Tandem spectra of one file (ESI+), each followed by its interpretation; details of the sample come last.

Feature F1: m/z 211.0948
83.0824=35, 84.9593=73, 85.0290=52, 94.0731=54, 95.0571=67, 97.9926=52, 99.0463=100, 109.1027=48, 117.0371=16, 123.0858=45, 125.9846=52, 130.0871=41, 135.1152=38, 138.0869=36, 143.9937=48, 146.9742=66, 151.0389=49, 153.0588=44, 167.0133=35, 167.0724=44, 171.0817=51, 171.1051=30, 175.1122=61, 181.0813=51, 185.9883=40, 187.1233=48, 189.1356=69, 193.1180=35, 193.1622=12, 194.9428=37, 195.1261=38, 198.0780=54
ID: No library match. No formula scored well. Fragments with one fitting formula: 130.0871 C6H12NO2+, 85.0290 C4H5O2+. Retention time: 2.0 min.

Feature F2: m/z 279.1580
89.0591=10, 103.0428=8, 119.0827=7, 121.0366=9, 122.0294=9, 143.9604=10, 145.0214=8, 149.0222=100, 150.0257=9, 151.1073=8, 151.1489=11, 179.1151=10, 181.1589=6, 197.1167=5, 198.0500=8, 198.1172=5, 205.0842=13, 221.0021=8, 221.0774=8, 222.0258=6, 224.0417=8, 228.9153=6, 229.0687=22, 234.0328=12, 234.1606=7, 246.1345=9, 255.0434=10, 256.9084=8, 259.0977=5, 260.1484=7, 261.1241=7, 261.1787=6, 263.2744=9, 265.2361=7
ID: Ion formula probably C16H23O4+. Retention time: 2.1 min.

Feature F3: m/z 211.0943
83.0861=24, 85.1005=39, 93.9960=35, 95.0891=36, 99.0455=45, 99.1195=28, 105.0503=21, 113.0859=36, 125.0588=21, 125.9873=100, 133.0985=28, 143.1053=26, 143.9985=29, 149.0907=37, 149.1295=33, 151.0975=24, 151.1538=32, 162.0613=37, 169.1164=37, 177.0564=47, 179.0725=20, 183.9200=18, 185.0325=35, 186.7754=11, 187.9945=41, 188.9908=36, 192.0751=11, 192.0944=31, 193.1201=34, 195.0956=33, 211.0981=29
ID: Ion formula probably C9H16NaO4+. This ion alone may not settle the call. Some main peaks are unassigned, so the spectrum may be mixed. Retention time: 2.1 min.

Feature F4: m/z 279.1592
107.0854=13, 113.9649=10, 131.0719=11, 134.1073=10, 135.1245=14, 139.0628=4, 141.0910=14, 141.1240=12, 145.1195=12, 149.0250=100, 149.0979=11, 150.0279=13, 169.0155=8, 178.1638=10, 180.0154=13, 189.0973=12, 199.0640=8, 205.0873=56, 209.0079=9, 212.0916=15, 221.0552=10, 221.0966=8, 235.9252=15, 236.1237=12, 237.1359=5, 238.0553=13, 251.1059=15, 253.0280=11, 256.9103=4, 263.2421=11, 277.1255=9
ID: Ion formula probably C16H23O4+. This scan alone may not settle the call. Some main peaks are unassigned, so the spectrum may be mixed. Retention time: 2.1 min.

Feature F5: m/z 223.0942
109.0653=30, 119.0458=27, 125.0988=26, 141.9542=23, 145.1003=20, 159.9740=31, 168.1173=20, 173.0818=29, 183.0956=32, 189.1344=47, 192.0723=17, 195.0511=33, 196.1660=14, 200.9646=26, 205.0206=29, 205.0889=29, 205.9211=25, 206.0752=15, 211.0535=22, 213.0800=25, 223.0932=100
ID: Ion formula probably C10H16NaO4+. This scan alone may not settle the call. Some main peaks are unassigned, so the spectrum may be mixed. Retention time: 2.1 min.

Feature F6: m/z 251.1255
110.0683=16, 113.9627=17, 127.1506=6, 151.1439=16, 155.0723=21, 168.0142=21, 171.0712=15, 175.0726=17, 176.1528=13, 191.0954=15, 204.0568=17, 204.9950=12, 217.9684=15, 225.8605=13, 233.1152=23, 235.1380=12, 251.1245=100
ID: Ion formula probably C12H20NaO4+. This scan alone may not settle the call. Retention time: 2.1 min.

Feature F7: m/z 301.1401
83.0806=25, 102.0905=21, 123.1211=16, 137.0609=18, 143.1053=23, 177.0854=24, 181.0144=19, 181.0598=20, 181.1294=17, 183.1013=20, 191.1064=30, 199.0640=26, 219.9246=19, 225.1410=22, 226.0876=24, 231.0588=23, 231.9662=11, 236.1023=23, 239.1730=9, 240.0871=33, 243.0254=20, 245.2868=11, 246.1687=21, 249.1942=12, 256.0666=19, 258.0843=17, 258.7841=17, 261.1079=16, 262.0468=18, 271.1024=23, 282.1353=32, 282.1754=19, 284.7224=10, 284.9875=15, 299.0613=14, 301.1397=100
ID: Ion formula probably C16H22NaO4+. This scan alone may not settle the call. Some main peaks are unassigned, so the spectrum may be mixed. Retention time: 2.1 min.

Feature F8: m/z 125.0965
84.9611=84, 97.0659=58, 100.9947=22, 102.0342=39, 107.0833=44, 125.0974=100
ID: C8H13O+; most likely C8H12O as [M+H]+. No structure assigned. Retention time: 2.1 min.

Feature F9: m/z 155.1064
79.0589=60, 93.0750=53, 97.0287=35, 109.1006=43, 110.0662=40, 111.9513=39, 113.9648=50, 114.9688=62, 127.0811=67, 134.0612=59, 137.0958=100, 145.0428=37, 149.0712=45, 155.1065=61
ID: Ion formula probably C9H15O2+. Some main peaks are unassigned, so the spectrum may be mixed. Retention time: 2.1 min.

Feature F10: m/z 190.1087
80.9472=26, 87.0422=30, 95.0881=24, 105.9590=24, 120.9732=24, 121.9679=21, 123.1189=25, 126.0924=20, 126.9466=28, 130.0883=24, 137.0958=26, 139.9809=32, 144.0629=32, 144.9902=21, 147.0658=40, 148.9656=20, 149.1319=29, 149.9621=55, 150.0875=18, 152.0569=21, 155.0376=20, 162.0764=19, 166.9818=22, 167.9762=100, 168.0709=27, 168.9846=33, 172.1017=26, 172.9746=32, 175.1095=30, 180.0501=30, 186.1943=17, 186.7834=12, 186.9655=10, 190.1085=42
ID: Ion formula probably C8H16NO4+. This scan alone may not settle the call. Some main peaks are unassigned, so the spectrum may be mixed. Retention time: 2.1 min.

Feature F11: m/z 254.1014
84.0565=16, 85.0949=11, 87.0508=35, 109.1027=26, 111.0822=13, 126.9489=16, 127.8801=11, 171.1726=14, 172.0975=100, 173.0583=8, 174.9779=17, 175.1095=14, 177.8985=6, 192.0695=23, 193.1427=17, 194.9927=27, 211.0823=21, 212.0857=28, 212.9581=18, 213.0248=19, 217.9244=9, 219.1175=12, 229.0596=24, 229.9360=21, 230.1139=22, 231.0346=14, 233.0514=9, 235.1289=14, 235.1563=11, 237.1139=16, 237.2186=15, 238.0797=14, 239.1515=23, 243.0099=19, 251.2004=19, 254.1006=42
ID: Ion formula probably C10H17NNaO5+. This ion alone may not settle the call. Some main peaks are unassigned, so the spectrum may be mixed. Retention time: 2.2 min.

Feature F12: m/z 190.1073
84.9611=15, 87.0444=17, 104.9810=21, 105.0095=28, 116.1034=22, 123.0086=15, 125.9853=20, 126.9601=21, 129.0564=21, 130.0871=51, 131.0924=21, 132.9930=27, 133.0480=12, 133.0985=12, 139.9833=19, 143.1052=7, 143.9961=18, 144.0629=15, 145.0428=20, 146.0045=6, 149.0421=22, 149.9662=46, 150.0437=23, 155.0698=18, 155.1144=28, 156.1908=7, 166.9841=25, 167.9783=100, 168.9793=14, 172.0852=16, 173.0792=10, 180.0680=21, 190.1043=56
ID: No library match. No formula scored well. Losses from the precursor: H2O + NH3 to 155.0698. Fragments with one fitting formula: 130.0871 C6H12NO2+, 87.0444 C4H7O2+. Retention time: 2.2 min.

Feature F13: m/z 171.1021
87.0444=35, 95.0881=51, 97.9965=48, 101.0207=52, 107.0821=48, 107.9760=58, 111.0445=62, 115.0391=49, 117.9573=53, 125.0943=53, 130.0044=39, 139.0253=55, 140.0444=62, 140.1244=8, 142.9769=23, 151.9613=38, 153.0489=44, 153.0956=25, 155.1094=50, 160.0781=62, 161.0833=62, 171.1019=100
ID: C9H15O3+; most likely C9H14O3 as [M+H]+. No structure assigned. Some main peaks are unassigned, so the spectrum may be mixed. Retention time: 2.2 min.

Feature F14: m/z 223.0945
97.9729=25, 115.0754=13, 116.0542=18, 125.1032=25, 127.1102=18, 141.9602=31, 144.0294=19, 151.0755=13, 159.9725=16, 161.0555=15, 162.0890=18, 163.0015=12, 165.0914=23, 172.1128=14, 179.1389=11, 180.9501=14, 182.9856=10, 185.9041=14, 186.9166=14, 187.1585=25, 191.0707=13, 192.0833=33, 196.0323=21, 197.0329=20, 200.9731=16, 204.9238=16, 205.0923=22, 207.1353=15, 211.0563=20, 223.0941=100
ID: Ion formula probably C10H16NaO4+. This scan alone may not settle the call. Some main peaks are unassigned, so the spectrum may be mixed. Retention time: 2.2 min.

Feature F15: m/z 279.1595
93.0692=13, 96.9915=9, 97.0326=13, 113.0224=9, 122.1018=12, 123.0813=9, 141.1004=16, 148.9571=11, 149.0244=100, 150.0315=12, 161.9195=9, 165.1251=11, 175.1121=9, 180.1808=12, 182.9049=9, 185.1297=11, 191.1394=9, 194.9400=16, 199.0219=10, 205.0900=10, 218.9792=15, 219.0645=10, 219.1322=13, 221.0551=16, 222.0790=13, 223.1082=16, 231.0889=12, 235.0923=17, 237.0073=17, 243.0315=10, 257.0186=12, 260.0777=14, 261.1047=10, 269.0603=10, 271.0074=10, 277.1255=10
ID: C16H23O4+; most likely C16H22O4 as [M+H]+. No structure assigned. Some main peaks are unassigned, so the spectrum may be mixed. Retention time: 2.2 min.

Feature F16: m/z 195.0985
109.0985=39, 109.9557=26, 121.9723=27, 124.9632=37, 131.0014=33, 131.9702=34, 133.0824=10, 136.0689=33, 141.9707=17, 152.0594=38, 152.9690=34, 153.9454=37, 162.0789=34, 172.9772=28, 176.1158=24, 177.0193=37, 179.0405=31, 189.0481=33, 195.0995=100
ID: Ion formula probably C9H16NaO3+. This scan alone may not settle the call. Some main peaks are unassigned, so the spectrum may be mixed. Retention time: 2.2 min.

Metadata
Organism: Homo sapiens
Mass spectrometer: maXis
Preparation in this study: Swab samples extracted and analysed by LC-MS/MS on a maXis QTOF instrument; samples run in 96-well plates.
Material: skin of right hand
Title: Amazon skin and environmental samples
